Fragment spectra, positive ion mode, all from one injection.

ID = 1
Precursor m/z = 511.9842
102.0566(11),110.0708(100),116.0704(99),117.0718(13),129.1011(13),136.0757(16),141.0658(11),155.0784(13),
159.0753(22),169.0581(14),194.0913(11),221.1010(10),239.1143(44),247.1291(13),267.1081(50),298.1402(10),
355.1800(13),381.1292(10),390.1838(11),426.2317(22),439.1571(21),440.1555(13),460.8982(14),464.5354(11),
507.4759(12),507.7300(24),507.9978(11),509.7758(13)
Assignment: Small ions: 159.0753 C6H11N2O3+, 141.0658 C6H9N2O2+, 136.0757 C8H10NO+, 116.0704 C5H10NO2+, 110.0708 C5H8N3+. Possible markers: 136.0757 (tyrosine immonium), 110.0708 (histidine immonium). Elutes at 166 s.

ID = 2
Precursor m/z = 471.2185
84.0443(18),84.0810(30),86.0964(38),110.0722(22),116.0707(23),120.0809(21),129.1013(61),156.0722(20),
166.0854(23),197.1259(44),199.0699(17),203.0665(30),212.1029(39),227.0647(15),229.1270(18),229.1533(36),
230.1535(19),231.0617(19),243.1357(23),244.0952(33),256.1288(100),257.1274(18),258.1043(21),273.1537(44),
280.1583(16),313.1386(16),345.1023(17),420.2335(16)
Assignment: Small ions: 120.0809 C8H10N+, 116.0707 C5H10NO2+, 86.0964 C5H12N+, 84.0810 C5H10N+, 84.0443 C4H6NO+. Possible markers: 120.0809 (phenylalanine immonium), 86.0964 (leucine or isoleucine immonium), 84.0810 (lysine or pipecolate immonium). Elutes at 177 s.

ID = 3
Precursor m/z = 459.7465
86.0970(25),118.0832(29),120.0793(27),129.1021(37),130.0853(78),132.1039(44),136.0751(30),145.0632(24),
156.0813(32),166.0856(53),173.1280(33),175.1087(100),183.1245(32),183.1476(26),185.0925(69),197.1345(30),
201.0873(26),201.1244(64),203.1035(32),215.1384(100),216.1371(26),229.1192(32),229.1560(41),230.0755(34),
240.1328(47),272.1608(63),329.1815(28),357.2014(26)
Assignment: Small ions: 173.1280 C8H17N2O2+, 129.1021 C6H13N2O+. Elutes at 180 s.

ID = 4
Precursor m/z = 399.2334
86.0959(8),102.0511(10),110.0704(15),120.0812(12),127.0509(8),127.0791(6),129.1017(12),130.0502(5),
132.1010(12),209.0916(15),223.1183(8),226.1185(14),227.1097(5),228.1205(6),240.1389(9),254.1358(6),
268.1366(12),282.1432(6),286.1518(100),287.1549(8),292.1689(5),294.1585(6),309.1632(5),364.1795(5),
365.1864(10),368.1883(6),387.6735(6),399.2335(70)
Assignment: Tentative composition C17H31N6O5+. This scan alone may not settle the call. Elutes at 175 s.
Assigned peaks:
- m/z 86.0959 C5H12N+
- m/z 110.0704 C5H8N3+
- m/z 120.0812 C8H10N+
- m/z 129.1017 C6H13N2O+
- m/z 130.0502 C5H8NO3+
- m/z 132.1010 C6H14NO2+
- m/z 209.0916 C10H13N2O3+
- m/z 223.1183 C10H15N4O2+
- m/z 226.1185 C10H16N3O3+
- m/z 282.1432 C13H20N3O4+
- m/z 399.2335 C17H31N6O5+ precursor

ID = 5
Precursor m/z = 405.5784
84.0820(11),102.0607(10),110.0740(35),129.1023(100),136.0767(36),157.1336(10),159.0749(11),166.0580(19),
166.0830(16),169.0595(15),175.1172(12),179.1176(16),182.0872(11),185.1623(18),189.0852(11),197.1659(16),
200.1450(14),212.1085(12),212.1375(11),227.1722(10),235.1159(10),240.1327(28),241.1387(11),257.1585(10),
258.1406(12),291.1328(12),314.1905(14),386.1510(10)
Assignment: Small ions: 157.1336 C8H17N2O+, 129.1023 C6H13N2O+. Elutes at 175 s.

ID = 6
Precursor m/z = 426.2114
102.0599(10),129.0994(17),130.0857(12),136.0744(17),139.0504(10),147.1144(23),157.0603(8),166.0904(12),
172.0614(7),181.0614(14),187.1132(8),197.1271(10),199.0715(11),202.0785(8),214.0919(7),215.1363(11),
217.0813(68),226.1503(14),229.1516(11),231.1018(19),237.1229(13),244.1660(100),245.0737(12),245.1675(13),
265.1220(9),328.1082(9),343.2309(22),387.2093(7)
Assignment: Tentative composition C22H28N5O4+. This scan alone may not settle the call. Elutes at 173 s.

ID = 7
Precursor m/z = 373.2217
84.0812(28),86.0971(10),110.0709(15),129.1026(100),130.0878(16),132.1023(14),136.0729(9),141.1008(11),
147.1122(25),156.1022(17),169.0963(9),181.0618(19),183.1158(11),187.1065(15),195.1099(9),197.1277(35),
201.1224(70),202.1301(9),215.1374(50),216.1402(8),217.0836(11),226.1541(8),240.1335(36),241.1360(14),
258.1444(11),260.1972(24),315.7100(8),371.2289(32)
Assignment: Small ions: 156.1022 C8H14NO2+, 147.1122 C6H15N2O2+, 132.1023 C6H14NO2+, 129.1026 C6H13N2O+, 110.0709 C5H8N3+, 84.0812 C5H10N+. Possible markers: 84.0812 (lysine or pipecolate immonium). Elutes at 38 s.

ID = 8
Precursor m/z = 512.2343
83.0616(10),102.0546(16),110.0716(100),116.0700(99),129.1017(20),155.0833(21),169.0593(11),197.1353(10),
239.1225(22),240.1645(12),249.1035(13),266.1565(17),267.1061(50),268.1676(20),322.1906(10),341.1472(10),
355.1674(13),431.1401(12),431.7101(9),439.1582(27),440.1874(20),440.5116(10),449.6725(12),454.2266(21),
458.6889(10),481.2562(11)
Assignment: Small ions: 116.0700 C5H10NO2+, 102.0546 C4H8NO2+. Elutes at 164 s.

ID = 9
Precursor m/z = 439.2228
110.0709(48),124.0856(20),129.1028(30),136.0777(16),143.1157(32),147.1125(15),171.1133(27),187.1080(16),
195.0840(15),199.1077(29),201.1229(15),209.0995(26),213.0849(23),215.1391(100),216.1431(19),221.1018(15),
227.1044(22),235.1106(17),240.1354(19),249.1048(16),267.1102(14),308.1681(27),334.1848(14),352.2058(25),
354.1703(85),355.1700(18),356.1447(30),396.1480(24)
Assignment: Small ions: 147.1125 C6H15N2O2+, 110.0709 C5H8N3+. Possible markers: 110.0709 (histidine immonium). Elutes at 38 s.

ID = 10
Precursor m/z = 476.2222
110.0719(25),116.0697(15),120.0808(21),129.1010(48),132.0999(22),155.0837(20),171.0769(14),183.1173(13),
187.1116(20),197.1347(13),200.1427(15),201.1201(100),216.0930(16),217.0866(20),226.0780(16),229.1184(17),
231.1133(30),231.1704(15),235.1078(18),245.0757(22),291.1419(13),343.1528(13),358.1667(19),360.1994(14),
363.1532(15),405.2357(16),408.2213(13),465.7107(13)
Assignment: Small ions: 120.0808 C8H10N+, 116.0697 C5H10NO2+. Possible markers: 120.0808 (phenylalanine immonium). Elutes at 172 s.

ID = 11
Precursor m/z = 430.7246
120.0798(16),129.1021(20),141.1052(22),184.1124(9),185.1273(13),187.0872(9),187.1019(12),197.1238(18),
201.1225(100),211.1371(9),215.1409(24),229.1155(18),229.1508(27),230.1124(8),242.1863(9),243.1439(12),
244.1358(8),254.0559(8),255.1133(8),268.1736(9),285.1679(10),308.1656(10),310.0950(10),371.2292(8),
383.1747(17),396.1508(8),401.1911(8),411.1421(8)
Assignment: Small ions: 129.1021 C6H13N2O+, 120.0798 C8H10N+. Possible markers: 120.0798 (phenylalanine immonium). Elutes at 176 s.

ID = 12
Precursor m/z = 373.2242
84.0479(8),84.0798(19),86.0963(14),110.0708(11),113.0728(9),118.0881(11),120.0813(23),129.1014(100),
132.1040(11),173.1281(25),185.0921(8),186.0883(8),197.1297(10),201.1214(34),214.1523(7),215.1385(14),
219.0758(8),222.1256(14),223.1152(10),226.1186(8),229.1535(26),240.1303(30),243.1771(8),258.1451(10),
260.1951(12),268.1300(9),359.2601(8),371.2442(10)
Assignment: Small ions: 173.1281 C8H17N2O2+, 120.0813 C8H10N+, 110.0708 C5H8N3+, 86.0963 C5H12N+, 84.0798 C5H10N+. Possible markers: 120.0813 (phenylalanine immonium), 84.0798 (lysine or pipecolate immonium). Elutes at 171 s.

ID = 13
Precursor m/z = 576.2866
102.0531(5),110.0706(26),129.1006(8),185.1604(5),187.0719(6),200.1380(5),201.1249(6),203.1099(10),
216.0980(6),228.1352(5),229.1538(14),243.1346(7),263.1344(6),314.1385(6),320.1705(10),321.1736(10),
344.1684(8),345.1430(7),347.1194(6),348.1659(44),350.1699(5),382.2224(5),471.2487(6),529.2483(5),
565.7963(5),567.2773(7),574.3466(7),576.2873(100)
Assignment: Small ions: 110.0706 C5H8N3+. Possible markers: 110.0706 (histidine immonium). Elutes at 174 s.

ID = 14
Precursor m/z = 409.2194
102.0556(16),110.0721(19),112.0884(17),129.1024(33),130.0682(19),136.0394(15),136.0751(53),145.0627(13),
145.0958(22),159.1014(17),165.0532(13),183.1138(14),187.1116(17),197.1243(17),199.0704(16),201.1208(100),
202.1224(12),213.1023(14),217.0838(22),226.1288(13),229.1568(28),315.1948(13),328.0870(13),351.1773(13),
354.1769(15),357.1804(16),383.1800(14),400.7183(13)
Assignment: Mass differences fit C6H12O6 to 229.1568. Small ions: 159.1014 C8H15O3+, 129.1024 C6H13N2O+. Elutes at 175 s.

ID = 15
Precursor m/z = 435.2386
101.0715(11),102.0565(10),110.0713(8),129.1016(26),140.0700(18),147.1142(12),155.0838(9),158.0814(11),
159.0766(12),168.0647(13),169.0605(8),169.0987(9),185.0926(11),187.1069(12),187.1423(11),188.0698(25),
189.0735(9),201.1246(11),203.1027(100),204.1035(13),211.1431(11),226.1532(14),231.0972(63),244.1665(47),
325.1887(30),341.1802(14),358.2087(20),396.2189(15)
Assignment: Small ions: 169.0605 C7H9N2O3+, 158.0814 C7H12NO3+. Elutes at 38 s.

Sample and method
Species: Homo sapiens
Mass spectrometer: maXis
Study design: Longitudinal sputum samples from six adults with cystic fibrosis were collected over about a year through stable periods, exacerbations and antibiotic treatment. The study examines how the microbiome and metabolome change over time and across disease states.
Run details: material: sputum; method: Bruker maXis Impact II, C18 reversed-phase LC-MS/MS; clinical group: cystic fibrosis; extract: ethyl acetate and methanol
Study: Longitudinal CF Sputum Samples
Keywords: Cystic Fibrosis
